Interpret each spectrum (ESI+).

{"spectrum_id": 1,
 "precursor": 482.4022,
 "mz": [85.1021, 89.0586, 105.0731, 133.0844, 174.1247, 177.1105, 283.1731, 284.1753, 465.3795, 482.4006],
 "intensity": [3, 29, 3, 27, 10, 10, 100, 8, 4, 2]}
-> Ion C25H56NO7+, likely [M+NH4]+ of C25H52O7; structure open. Class: Organooxygen compounds. Observed at 10.7 min.
Fragment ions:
  m/z 283.1731 C12H27O7+
  m/z 482.4006 precursor
Possible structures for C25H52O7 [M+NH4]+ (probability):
  CCCCCCCCCCCCCOCCOCCOCCOCCOCCOCCO 0.28
  CCCCCCCCCCCC(C)OCCOCCOCCOCCOCCOCCO (in silico) 0.06
  other 0.66

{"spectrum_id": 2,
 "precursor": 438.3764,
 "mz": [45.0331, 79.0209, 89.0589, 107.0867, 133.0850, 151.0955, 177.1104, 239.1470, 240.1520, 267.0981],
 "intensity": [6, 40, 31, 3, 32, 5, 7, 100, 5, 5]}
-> Ion C23H52NO6+, likely [M+NH4]+ of C23H48O6; structure open. Class: Organooxygen compounds. Observed at 10.8 min.
Fragment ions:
  m/z 45.0331 C2H5O+
  m/z 151.0955 C6H15O4+
  m/z 239.1470 C10H23O6+
Possible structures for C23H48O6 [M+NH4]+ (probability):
  2-[2-[2-[2-(2-tridecoxyethoxy)ethoxy]ethoxy]ethoxy]ethanol, CCCCCCCCCCCCCOCCOCCOCCOCCOCCO 0.15
  CCCCCCCCCCCC(C)OCCOCCOCCOCCOCCO (in silico) 0.05
  other 0.80

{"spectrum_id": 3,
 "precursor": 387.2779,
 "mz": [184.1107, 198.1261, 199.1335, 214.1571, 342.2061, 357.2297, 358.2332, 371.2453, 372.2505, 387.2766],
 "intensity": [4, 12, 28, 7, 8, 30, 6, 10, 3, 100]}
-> Candidate ion formulas, none certain: C27H35N2+ (score 0.78, explains 71%). Assuming C27H35N2+: main product ions: 371.2453 C26H31N2+, 357.2297 C25H29N2+, 214.1571 C15H20N+, 198.1261 C14H16N+, 184.1107 C13H14N+. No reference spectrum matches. Observed at 10.8 min.

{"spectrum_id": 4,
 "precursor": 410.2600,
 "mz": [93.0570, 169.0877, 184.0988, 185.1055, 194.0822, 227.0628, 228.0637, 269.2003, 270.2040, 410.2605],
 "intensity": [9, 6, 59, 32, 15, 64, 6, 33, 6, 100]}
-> Ion formula probably C25H36N3S+. Observed at 10.9 min.
Fragment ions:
  m/z 93.0570 C6H7N+•
  m/z 169.0877 C12H11N+•
  m/z 184.0988 C12H12N2+•
  m/z 185.1055 C12H13N2+
  m/z 194.0822 C13H10N2+•
  m/z 227.0628 C13H11N2S+
  m/z 269.2003 C18H25N2+
  m/z 410.2605 precursor

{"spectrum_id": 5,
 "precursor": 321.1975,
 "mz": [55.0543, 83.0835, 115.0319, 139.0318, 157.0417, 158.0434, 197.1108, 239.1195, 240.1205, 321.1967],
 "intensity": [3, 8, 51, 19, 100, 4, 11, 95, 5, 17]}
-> Ion C18H29N2OS+, likely [M+H]+ of C18H28N2OS; structure open. Class: Organonitrogen compounds. Observed at 10.9 min.
Fragment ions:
  m/z 115.0319 C4H7N2S+
  m/z 139.0318 C6H7N2S+
  m/z 157.0417 C6H9N2OS+
  m/z 197.1108 C10H17N2S+
  m/z 239.1195 C12H19N2OS+ loss of C6H10
  m/z 321.1967 precursor

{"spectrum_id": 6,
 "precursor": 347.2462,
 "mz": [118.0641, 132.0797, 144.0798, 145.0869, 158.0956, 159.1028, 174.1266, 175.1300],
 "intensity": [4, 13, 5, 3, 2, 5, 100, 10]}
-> The ion at 174.1266 would be the monomer if this is a proton-bound dimer. Candidate ion formulas, none certain: C24H31N2+ (score 0.89, explains 82%). Assuming C24H31N2+: fragments: 174.1266 C12H16N+, 144.0798 C10H10N+, 132.0797 C9H10N+, 118.0641 C8H8N+. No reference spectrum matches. Observed at 10.9 min.

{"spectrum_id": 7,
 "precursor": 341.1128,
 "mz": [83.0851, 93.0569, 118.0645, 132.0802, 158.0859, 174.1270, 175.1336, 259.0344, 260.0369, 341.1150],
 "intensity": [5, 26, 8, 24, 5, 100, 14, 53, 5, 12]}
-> [M+H]+ of C19H20N2S2, probably N-(1,3-benzothiazol-2-ylsulfanyl)-N-cyclohexylaniline, c1ccc(N(Sc2nc3ccccc3s2)C2CCCCC2)cc1. Class: Benzothiazoles. Observed at 10.9 min.
Fragment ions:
  m/z 83.0851 C6H11+
  m/z 93.0569 C6H7N+•
  m/z 118.0645 C8H8N+
  m/z 132.0802 C9H10N+
  m/z 174.1270 C12H16N+ (*N(c1ccccc1)C1CCCCC1)
  m/z 259.0344 C13H11N2S2+ loss of C6H10
  m/z 341.1150 precursor
Possible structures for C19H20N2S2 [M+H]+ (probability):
  N-(1,3-benzothiazol-2-ylsulfanyl)-N-cyclohexylaniline, c1ccc(N(Sc2nc3ccccc3s2)C2CCCCC2)cc1 0.80
  other 0.20

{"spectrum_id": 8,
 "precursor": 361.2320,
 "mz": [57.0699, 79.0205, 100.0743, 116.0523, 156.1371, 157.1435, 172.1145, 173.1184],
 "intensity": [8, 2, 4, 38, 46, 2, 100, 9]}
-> Ion formula probably C18H37N2OS2+. Observed at 11.0 min.
Fragment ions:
  m/z 57.0699 C4H9+
  m/z 100.0743 C5H10NO+
  m/z 116.0523 C5H10NS+
  m/z 156.1371 C9H18NO+
  m/z 172.1145 C9H18NS+
Possible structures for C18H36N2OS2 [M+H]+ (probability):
  CCCCN(CCCC)C(=S)OC(=S)N(CCCC)CCCC (in silico) 0.14
  other 0.86

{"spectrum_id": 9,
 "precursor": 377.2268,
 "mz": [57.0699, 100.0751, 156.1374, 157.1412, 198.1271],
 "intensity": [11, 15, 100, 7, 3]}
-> Small ions: 57.0699 C4H9+. Candidate ion formulas, none certain: C17H33N2O7+ (score 0.50, explains 87%). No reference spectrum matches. Observed at 11.0 min.

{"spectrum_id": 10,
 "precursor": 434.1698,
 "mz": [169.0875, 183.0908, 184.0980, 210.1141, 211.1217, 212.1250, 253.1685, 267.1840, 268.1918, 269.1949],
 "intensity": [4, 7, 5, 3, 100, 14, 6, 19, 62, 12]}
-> Ion formula probably C25H28N3S2+. Observed at 11.1 min.
Fragment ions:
  m/z 183.0908 C12H11N2+
  m/z 211.1217 C14H15N2+
  m/z 253.1685 C17H21N2+
  m/z 267.1840 C18H23N2+
  m/z 268.1918 C18H24N2+•

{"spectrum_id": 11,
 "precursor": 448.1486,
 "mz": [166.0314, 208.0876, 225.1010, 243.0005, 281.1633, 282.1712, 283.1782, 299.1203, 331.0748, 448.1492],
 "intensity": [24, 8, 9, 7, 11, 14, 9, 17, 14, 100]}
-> No formula scored well. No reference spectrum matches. Observed at 11.1 min.

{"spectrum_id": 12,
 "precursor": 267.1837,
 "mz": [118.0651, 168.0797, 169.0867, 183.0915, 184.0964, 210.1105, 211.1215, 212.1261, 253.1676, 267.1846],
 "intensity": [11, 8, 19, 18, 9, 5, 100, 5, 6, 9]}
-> Ion C18H23N2+, likely [M+H]+ of C18H22N2; structure open. Observed at 11.1 min.
Fragment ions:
  m/z 118.0651 C8H8N+
  m/z 168.0797 C12H10N+ loss of C6H13N
  m/z 183.0915 C12H11N2+ loss of C6H12
  m/z 211.1215 C14H15N2+ loss of C4H8
  m/z 253.1676 C17H21N2+ loss of CH2
  m/z 267.1846 precursor
Possible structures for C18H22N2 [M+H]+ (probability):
  2,2,4-trimethyl-N-phenyl-3,4-dihydro-1H-quinolin-6-amine, CC1CC(C)(C)Nc2ccc(Nc3ccccc3)cc21 0.14
  other 0.86

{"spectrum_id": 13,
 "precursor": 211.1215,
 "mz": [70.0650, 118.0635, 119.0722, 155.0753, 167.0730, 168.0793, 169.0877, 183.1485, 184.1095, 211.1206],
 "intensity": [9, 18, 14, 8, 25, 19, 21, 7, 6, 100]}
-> [M+H]+ of C14H14N2, probably 4-(ethylideneamino)-N-phenylaniline, CC=Nc1ccc(Nc2ccccc2)cc1. Observed at 11.1 min.
Fragment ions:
  m/z 70.0650 C4H8N+
  m/z 119.0722 C8H9N+•
  m/z 167.0730 C12H9N+•
  m/z 168.0793 C12H10N+ loss of C2H5N
  m/z 169.0877 C12H11N+•
  m/z 211.1206 precursor
Possible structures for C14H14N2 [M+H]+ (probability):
  4-(ethylideneamino)-N-phenylaniline, CC=Nc1ccc(Nc2ccccc2)cc1 0.71
  other 0.29

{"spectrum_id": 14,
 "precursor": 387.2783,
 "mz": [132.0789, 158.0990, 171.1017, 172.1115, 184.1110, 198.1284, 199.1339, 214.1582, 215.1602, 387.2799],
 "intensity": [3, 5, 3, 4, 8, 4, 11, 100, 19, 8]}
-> Tentatively CC1=CC(C)(C)Nc2ccc(C(C)(C)c3ccc4c(c3)C(C)=CC(C)(C)N4)cc21 or a related isomer (C27H34N2, [M+H]+). Observed at 11.1 min.
Fragment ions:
  m/z 184.1110 C13H14N+
  m/z 199.1339 C14H17N+•
  m/z 214.1582 C15H20N+
  m/z 387.2799 precursor
Possible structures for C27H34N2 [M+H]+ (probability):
  CC1=CC(C)(C)Nc2ccc(C(C)(C)c3ccc4c(c3)C(C)=CC(C)(C)N4)cc21 0.36
  CC1=CC(C)(C)Nc2cc(C(C)(C)c3ccc4c(c3)NC(C)(C)C=C4C)ccc21 0.07
  other 0.57

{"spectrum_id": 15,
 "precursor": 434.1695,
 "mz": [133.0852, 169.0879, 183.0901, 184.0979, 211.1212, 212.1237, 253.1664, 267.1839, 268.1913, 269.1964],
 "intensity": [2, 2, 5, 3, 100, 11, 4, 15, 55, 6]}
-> Ion formula probably C25H28N3S2+. Observed at 11.1 min.
Fragment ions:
  m/z 183.0901 C12H11N2+
  m/z 211.1212 C14H15N2+
  m/z 267.1839 C18H23N2+
  m/z 268.1913 C18H24N2+•

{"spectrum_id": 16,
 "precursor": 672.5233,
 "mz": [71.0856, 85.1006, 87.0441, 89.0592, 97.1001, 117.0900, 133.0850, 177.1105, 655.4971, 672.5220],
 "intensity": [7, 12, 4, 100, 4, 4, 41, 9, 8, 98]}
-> Tentatively CCCCCCCCCCCCCCOCCOCCOCCOCCOCCOCCOCCOCCOCCOCCO or a related isomer (C34H70O11, [M+NH4]+). Class: Organooxygen compounds. Observed at 11.1 min.
Fragment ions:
  m/z 71.0856 C5H11+
  m/z 85.1006 C6H13+
  m/z 87.0441 C4H7O2+
  m/z 89.0592 C4H9O2+
  m/z 133.0850 C6H13O3+
  m/z 177.1105 C8H17O4+
  m/z 655.4971 C34H71O11+ loss of NH3
  m/z 672.5220 precursor
Possible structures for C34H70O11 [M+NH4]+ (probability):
  CCCCCCCCCCCCCCOCCOCCOCCOCCOCCOCCOCCOCCOCCOCCO 0.58
  other 0.42

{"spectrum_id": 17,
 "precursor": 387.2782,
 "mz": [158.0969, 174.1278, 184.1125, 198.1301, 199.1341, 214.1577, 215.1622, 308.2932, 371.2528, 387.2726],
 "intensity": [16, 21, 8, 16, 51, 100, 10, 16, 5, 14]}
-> Tentatively CC1=CC(C)(C)Nc2ccc(C(C)(C)c3ccc4c(c3)C(C)=CC(C)(C)N4)cc21 or a related isomer (C27H34N2, [M+H]+). Observed at 11.1 min.
Fragment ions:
  m/z 174.1278 C12H16N+
  m/z 199.1341 C14H17N+•
  m/z 214.1577 C15H20N+
Possible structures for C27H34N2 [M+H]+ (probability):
  CC1=CC(C)(C)Nc2ccc(C(C)(C)c3ccc4c(c3)C(C)=CC(C)(C)N4)cc21 0.35
  CC1=CC(C)(C)Nc2cc(C(C)(C)c3ccc4c(c3)NC(C)(C)C=C4C)ccc21 0.07
  other 0.58

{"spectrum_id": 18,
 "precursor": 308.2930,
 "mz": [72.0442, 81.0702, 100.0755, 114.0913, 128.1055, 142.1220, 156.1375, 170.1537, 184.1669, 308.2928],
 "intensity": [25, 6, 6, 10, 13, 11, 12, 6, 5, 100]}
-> A weak lead: FA 18:2 amide of dimethylamine, C20H37NO, [M+H]+. Observed at 11.2 min.
Fragment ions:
  m/z 72.0442 C3H6NO+
  m/z 81.0702 C6H9+
  m/z 100.0755 C5H10NO+
  m/z 114.0913 C6H12NO+
  m/z 128.1055 C7H14NO+
  m/z 142.1220 C8H16NO+
  m/z 156.1375 C9H18NO+
  m/z 170.1537 C10H20NO+
  m/z 308.2928 precursor

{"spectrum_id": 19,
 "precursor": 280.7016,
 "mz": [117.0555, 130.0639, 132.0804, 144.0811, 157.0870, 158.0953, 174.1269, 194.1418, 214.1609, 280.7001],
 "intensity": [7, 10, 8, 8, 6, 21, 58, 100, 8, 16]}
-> No formula scored well. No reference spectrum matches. Observed at 11.2 min.

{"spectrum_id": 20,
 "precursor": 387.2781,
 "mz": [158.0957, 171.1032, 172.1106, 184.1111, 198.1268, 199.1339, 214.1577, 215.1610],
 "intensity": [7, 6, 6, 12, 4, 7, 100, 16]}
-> Tentatively CC1=CC(C)(C)Nc2ccc(C(C)(C)c3ccc4c(c3)C(C)=CC(C)(C)N4)cc21 or a related isomer (C27H34N2, [M+H]+). Observed at 11.2 min.
Fragment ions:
  m/z 158.0957 C11H12N+
  m/z 172.1106 C12H14N+
  m/z 184.1111 C13H14N+
  m/z 198.1268 C14H16N+
  m/z 214.1577 C15H20N+
Possible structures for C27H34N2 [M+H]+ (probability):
  CC1=CC(C)(C)Nc2ccc(C(C)(C)c3ccc4c(c3)C(C)=CC(C)(C)N4)cc21 0.36
  CC1=CC(C)(C)Nc2cc(C(C)(C)c3ccc4c(c3)NC(C)(C)C=C4C)ccc21 0.07
  other 0.57

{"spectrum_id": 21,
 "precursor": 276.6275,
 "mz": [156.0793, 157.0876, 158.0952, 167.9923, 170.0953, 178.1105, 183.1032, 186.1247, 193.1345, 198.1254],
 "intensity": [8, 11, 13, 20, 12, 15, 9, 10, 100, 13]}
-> No formula scored well. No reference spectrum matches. Observed at 11.2 min.

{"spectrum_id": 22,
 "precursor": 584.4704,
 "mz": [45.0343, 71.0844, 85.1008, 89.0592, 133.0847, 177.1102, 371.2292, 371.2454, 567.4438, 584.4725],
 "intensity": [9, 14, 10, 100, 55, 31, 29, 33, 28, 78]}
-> Tentatively CCCCCCCCCCCCCCOCCOCCOCCOCCOCCOCCOCCOCCO or a related isomer (C30H62O9, [M+NH4]+). Class: Organooxygen compounds. Observed at 11.2 min.
Fragment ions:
  m/z 45.0343 C2H5O+
  m/z 71.0844 C5H11+
  m/z 85.1008 C6H13+
  m/z 89.0592 C4H9O2+
  m/z 133.0847 C6H13O3+
  m/z 567.4438 C30H63O9+ loss of NH3
  m/z 584.4725 precursor
Possible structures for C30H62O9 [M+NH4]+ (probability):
  CCCCCCCCCCCCCCOCCOCCOCCOCCOCCOCCOCCOCCO 0.69
  other 0.31

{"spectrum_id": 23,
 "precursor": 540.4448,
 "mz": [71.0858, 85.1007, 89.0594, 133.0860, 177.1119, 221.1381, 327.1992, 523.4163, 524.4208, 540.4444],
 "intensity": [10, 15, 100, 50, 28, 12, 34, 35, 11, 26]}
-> Tentatively CCCCCCCCCCCCCCOCCOCCOCCOCCOCCOCCOCCO or a related isomer (C28H58O8, [M+NH4]+). Class: Organooxygen compounds. Observed at 11.2 min.
Fragment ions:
  m/z 71.0858 C5H11+
  m/z 85.1007 C6H13+
  m/z 327.1992 C14H31O8+
  m/z 523.4163 C28H59O8+ loss of NH3
  m/z 540.4444 precursor
Possible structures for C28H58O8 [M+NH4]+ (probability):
  CCCCCCCCCCCCCCOCCOCCOCCOCCOCCOCCOCCO 0.58
  other 0.42

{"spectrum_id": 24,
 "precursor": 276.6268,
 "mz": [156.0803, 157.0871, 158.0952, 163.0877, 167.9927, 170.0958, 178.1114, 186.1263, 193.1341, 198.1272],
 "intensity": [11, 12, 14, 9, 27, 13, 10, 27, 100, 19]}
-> No formula scored well. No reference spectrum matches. Observed at 11.3 min.

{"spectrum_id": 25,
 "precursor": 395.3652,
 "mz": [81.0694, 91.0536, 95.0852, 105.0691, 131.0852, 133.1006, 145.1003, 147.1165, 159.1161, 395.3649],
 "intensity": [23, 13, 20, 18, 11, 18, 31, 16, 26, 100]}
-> Ion C29H47+, likely [M+H-2H2O]+ of C29H50O2; structure open. Class: Steroids and steroid derivatives. Observed at 11.3 min.
Fragment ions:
  m/z 81.0694 C6H9+
  m/z 91.0536 C7H7+
  m/z 95.0852 C7H11+
  m/z 105.0691 C8H9+
  m/z 131.0852 C10H11+
  m/z 133.1006 C10H13+
  m/z 145.1003 C11H13+
  m/z 147.1165 C11H15+
  m/z 159.1161 C12H15+
  m/z 395.3649 precursor

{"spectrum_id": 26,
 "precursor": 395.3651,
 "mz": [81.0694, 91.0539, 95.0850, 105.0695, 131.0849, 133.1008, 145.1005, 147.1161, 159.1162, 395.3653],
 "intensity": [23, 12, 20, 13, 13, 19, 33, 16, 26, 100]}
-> Ion formula probably C29H47+. Class: Steroids and steroid derivatives. Observed at 11.3 min.
Fragment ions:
  m/z 81.0694 C6H9+
  m/z 91.0539 C7H7+
  m/z 95.0850 C7H11+
  m/z 105.0695 C8H9+
  m/z 131.0849 C10H11+
  m/z 133.1008 C10H13+
  m/z 145.1005 C11H13+
  m/z 147.1161 C11H15+
  m/z 159.1162 C12H15+
  m/z 395.3653 precursor
Possible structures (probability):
  Ikshusterol, CCC(CCC(C)C1CCC2C3C(O)C=C4CC(O)CCC4(C)C3CCC12C)C(C)C as [M+H-2H2O]+ 0.19
  Stigmast-4-ene-3,6-diol, CCC(CCC(C)C1CCC2C3CC(O)C4=CC(O)CCC4(C)C3CCC12C)C(C)C as [M+H-2H2O]+ 0.04
  CCC(CCC(C)C1CCC2C3C=CC4=CC=CCC4(C)C3CCC12C)C(C)C as [M+H]+ 0.04
  other 0.73

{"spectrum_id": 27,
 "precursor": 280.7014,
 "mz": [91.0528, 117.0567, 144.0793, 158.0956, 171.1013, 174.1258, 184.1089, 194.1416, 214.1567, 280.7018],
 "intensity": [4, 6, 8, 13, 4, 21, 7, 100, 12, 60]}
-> No formula scored well. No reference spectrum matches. Observed at 11.3 min.

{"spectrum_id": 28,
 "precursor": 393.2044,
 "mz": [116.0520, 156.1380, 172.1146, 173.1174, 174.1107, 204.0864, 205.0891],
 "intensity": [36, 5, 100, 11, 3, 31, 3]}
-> Ion C18H37N2OS3+, likely [M+H]+ of C18H36N2OS3; structure open. Observed at 11.3 min.
Fragment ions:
  m/z 116.0520 C5H10NS+
  m/z 156.1380 C9H18NO+
  m/z 172.1146 C9H18NS+
  m/z 204.0864 C9H18NS2+
Possible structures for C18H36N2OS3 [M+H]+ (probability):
  CCCCN(CCCC)C(=O)SSC(=S)N(CCCC)CCCC (in silico) 0.10
  CCCCN(CCCC)C(=S)S(=O)C(=S)N(CCCC)CCCC (in silico) 0.05
  other 0.85

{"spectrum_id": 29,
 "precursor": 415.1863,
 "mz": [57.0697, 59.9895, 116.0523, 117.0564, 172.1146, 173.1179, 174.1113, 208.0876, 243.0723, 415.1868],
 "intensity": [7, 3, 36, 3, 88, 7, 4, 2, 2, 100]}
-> Ion C18H36N2NaOS3+, likely [M+Na]+ of C18H36N2OS3; structure open. This ion alone may not settle the call. Observed at 11.3 min.
Fragment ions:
  m/z 57.0697 C4H9+
  m/z 116.0523 C5H10NS+
  m/z 172.1146 C9H18NS+
  m/z 415.1868 precursor

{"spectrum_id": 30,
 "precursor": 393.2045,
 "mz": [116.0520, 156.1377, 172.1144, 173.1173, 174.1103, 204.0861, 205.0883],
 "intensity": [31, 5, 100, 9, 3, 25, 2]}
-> Ion C18H37N2OS3+, likely [M+H]+ of C18H36N2OS3; structure open. Observed at 11.4 min.
Fragment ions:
  m/z 116.0520 C5H10NS+
  m/z 156.1377 C9H18NO+
  m/z 172.1144 C9H18NS+
  m/z 204.0861 C9H18NS2+
Possible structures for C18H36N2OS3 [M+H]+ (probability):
  CCCCN(CCCC)C(=O)SSC(=S)N(CCCC)CCCC (in silico) 0.10
  CCCCN(CCCC)C(=S)S(=O)C(=S)N(CCCC)CCCC (in silico) 0.05
  other 0.85

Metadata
Species: Streptomyces sp. BRA-346
Mass spectrometer: ESI-qQTOF Impact II
Method: positive mode UPLC-MS/MS
Treatment: no elicitor
Extract: ethyl acetate crude extract
Title: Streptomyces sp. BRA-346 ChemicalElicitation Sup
